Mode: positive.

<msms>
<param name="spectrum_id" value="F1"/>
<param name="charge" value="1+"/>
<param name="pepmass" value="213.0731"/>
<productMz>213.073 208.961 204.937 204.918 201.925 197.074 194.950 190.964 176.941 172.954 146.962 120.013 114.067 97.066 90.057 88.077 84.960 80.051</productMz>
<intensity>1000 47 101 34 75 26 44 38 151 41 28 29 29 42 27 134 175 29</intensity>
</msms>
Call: Ion formula probably C8H14NaO5+. A better scan would help confirm this. RT = 65 s

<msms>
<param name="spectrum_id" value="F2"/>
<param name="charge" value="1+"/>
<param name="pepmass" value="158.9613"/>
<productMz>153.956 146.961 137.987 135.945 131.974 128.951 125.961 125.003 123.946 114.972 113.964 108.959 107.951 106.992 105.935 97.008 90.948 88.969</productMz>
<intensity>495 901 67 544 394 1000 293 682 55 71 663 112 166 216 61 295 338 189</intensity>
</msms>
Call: Reads as inorganic or metal-containing ion. RT = 65 s

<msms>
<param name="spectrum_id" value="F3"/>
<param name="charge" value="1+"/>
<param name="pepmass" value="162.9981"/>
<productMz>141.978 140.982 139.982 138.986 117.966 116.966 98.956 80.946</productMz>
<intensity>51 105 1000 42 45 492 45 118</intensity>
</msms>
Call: Reads as inorganic or metal-containing ion. RT = 66 s

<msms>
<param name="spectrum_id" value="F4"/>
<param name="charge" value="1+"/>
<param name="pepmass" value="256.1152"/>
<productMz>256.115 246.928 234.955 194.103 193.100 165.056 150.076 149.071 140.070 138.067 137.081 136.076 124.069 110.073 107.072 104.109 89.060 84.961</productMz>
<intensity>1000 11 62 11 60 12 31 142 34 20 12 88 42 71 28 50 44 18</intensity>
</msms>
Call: The ion is C10H19NNaO5+. Another ion of the same compound would help confirm this. RT = 66 s

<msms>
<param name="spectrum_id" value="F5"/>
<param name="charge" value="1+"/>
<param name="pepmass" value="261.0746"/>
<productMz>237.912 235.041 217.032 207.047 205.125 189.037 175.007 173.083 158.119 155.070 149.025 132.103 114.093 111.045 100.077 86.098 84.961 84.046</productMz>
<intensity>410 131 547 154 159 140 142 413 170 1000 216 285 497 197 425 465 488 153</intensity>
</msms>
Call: Small ions: 132.103 C6H14NO2+, 111.045 C6H7O2+. RT = 66 s

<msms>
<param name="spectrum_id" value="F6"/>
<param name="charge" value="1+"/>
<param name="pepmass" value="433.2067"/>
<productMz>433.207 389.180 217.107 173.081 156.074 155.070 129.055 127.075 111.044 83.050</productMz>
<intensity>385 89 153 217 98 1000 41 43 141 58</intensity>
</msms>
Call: Tentatively 1,4,7,14,17,20-hexaoxacyclohexacosane-8,13,21,26-tetrone, O=C1CCCCC(=O)OCCOCCOC(=O)CCCCC(=O)OCCOCCO1 (C20H32O10, [M+H]+). Class: Carboxylic acids and derivatives. RT = 67 s.
Assigned peaks: 433.207: C20H33O10+ precursor; 389.180: C18H29O9+; 217.107: C10H17O5+; 173.081: C8H13O4+; 129.055: C6H9O3+; 127.075: C7H11O2+; 111.044: C6H7O2+; 83.050: C5H7O+
Ranked candidates for C20H32O10 [M+H]+: 1,4,7,14,17,20-hexaoxacyclohexacosane-8,13,21,26-tetrone, O=C1CCCCC(=O)OCCOCCOC(=O)CCCCC(=O)OCCOCCO1 67%; something else 33%

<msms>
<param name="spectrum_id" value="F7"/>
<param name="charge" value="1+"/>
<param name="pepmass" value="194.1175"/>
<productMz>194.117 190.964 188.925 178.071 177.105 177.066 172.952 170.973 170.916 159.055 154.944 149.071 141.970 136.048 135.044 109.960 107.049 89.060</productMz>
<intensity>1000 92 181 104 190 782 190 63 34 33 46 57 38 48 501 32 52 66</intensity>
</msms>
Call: The ion is C11H16NO2+. RT = 67 s

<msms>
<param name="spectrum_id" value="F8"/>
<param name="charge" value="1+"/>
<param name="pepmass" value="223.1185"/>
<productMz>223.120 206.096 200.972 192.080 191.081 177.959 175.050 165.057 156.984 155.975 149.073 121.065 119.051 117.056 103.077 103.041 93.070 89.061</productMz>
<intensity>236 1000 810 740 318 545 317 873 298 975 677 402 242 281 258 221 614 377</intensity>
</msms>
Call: Ion formula probably C9H19O6+. A better scan would help confirm this. Much of the strong signal is not assigned to this ion. RT = 67 s

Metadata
Organism: Homo sapiens
Mass spectrometer: Q Exactive
Study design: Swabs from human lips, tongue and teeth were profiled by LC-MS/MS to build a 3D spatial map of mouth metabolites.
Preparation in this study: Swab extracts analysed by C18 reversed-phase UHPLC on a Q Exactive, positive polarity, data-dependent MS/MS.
Method: C18 RP-UHPLC, Q Exactive, positive mode
Material: mouth swab
Title: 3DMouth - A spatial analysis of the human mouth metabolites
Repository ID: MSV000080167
